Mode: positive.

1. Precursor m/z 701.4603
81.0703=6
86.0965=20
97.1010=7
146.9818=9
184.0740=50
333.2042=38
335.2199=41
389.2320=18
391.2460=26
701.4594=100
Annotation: Low-mass fragments fit 97.1010 C7H13+, 86.0965 C5H12N+, 81.0703 C6H9+. It comes off at 473 s.

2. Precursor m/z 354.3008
60.0449=38 = C2H6NO+
116.9719=19
116.9847=14
173.0107=17
174.9906=27
177.0060=19
189.0058=31
280.2627=16 = C18H34NO+ (loss of C3H6O2)
312.2895=54 = C19H38NO2+ (loss of C2H2O)
354.3010=100 = C21H40NO3+ precursor
Annotation: The ion is C21H40NO3+. A better scan would help confirm this. It comes off at 495 s.
Candidates, with the chance of each: methyl 10-acetamido-9-hydroxyoctadecanoate, CCCCCCCCC(NC(C)=O)C(O)CCCCCCCC(=O)OC as [M+H-H2O]+, p=0.14; CCCCCCCCC1N=C(C)OC1CCCCCCCC(=O)OC as [M+H]+, p=0.06; methyl 8-[(2S,3R)-1-acetyl-3-octylaziridin-2-yl]octanoate, CCCCCCCCC1C(CCCCCCCC(=O)OC)N1C(C)=O as [M+H]+, p=0.06; CCCCCCCCC1OC(C)=NC1CCCCCCCC(=O)OC as [M+H]+, p=0.05; none of these, p=0.69

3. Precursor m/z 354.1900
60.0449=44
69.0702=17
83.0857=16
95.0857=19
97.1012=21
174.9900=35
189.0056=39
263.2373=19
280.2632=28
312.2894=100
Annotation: Ion formula probably C16H29NNaO6+. The call may need more than this one scan. It comes off at 496 s.

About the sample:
Organism or sample type: Mus musculus
MS platform: Q Exactive
Preparation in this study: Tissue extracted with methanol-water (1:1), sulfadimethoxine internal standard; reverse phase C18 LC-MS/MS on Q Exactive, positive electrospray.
Sample metadata: method: reverse phase C18, positive ESI, Q Exactive; material: esophagus; extract: methanol-water (1:1)
Data set: ABX 3D Mouse Plates 1-16
